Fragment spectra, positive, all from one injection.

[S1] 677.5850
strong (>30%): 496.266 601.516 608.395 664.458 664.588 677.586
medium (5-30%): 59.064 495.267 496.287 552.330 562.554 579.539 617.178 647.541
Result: Best ion formula, uncertain: C41H77N2O5+. This scan alone may not settle the call. Much of the strong signal is not assigned to this ion. tR 466 s.

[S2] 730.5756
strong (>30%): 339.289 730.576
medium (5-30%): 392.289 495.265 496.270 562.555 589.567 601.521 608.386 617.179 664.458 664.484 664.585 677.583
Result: Best ion formula, uncertain: C41H81NO7P+. tR 466 s.

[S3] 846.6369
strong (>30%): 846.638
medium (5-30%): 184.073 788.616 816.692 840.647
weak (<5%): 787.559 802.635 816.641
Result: Best ion formula, uncertain: C48H90NNaO7P+. This scan alone may not settle the call. tR 467 s.

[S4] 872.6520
strong (>30%): 184.073 [C5H15NO4P+] 814.689 846.636 [C50H89NO7P+ (C2H2 lost)] 872.654 [C52H91NO7P+ precursor]
medium (5-30%): 788.619 814.638
weak (<5%): 840.649
Result: A weak lead: PC O-44:8, C52H90NO7P, [M+H]+. Estimated probability 0.65. tR 467 s.

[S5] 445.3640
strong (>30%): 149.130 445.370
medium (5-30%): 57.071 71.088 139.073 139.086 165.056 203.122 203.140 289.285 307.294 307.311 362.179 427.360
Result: Fragments with one fitting formula: 57.071 C4H9+. tR 470 s.

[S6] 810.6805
strong (>30%): 630.619 [C42H80NO2+] 792.672 [C48H90NO7+ (H2O lost)] 810.672
medium (5-30%): 184.073 [C9H12O4+•] 264.269 [C18H34N+] 612.607 [C42H78NO+] 648.628 [C42H82NO3+]
weak (<5%): 766.655 [C46H88NO7+ (C2H4O lost)]
Result: A weak lead: HexCer 42:2;O2, C48H91NO8, [M+H]+. Estimated probability 0.55. tR 477 s.

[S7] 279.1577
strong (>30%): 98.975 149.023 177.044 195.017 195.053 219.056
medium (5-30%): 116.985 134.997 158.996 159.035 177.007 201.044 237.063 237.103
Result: Likely formula C16H22O4 ([M+H]+, ion C16H23O4+). Much of the strong signal is not assigned to this ion. tR 481 s.

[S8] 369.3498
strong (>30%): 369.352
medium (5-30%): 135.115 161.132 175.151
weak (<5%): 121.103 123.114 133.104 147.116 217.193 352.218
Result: Composition C27H45+; not identified further. This scan alone may not settle the call. tR 483 s.

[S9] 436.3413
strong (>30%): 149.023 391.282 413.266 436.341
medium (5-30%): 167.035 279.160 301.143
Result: Composition C26H46NO4+; not identified further. This scan alone may not settle the call. tR 483 s.

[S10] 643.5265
strong (>30%): 643.528 [C39H72NaO5+ precursor]
medium (5-30%): 339.291 [C21H39O3+] 603.535
weak (<5%): 621.549 638.570 641.477
Result: Best ion formula, uncertain: C39H72NaO5+. tR 484 s.

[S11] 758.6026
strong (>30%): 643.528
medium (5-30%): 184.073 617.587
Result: Best ion formula, uncertain: C43H85NO7P+. This scan alone may not settle the call. tR 484 s.

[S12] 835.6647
strong (>30%): 816.648 835.667 [C47H93N2NaO6P+ precursor]
medium (5-30%): 184.073 652.599 776.595 [C44H84NNaO6P+ (C3H9N lost)] 801.680
Result: Probably SM 42:2;O2, C47H93N2O6P, as [M+Na]+. Estimated probability 0.86. tR 485 s.

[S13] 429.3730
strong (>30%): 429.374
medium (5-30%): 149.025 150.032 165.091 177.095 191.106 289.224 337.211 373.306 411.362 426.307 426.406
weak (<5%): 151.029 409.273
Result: Best ion formula, uncertain: C29H49O2+. tR 486 s.

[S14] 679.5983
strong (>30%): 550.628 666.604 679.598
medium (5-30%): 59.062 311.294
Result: Likely inorganic or metal-containing ion. Estimated probability 0.80. tR 486 s.

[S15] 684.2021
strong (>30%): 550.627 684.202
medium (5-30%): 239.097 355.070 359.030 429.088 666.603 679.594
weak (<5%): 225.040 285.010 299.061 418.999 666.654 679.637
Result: Likely siloxane background ion. Estimated probability 0.95. tR 487 s.

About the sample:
Species: Mus musculus
Treatment: maternal Western high-fat diet, no BPA
Material: plasma
Time: 10 months
Project: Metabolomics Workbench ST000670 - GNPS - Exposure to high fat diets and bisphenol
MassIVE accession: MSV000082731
